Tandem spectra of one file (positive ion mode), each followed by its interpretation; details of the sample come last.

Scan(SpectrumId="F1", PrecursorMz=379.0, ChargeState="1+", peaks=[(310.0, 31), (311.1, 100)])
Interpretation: Likely inorganic or metal-containing ion. A better scan would help confirm this. (p = 0.78). Retention time: 9.0 min. CE 35.

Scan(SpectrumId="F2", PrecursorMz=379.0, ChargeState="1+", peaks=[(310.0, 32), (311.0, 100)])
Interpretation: Likely inorganic or metal-containing ion. A better scan would help confirm this. (p = 0.78). Retention time: 9.1 min. CE 35.

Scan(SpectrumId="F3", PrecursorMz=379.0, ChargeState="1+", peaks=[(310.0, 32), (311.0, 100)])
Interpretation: Likely inorganic or metal-containing ion. A better scan would help confirm this. (p = 0.78). Retention time: 9.2 min. CE 35.

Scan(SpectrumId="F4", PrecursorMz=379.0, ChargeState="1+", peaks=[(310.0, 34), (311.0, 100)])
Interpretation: Likely inorganic or metal-containing ion. A better scan would help confirm this. (p = 0.78). Retention time: 9.2 min. CE 35.

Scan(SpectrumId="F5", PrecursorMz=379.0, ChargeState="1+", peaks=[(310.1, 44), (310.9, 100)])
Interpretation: Likely inorganic or metal-containing ion. A better scan would help confirm this. (p = 0.78). Retention time: 9.2 min. CE 35.

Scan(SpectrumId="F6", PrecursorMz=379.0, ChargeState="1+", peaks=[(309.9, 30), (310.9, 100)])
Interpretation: Likely inorganic or metal-containing ion. A better scan would help confirm this. (p = 0.78). Retention time: 9.3 min. CE 35.

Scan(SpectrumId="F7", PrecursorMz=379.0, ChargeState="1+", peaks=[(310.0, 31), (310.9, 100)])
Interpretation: Likely inorganic or metal-containing ion. A better scan would help confirm this. (p = 0.78). Retention time: 9.3 min. CE 35.

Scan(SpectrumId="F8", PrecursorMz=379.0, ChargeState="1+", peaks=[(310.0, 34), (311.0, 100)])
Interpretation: Likely inorganic or metal-containing ion. A better scan would help confirm this. (p = 0.78). Retention time: 9.4 min. CE 35.

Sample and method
Organism listed for the study: Brassica oleracea var. capitata
Instrument: LTQ-FT (Thermo Fisher Scientific)
This injection: tissue: leaf; organism: Brassica oleracea var. capitata; cultivar: T-767
Study: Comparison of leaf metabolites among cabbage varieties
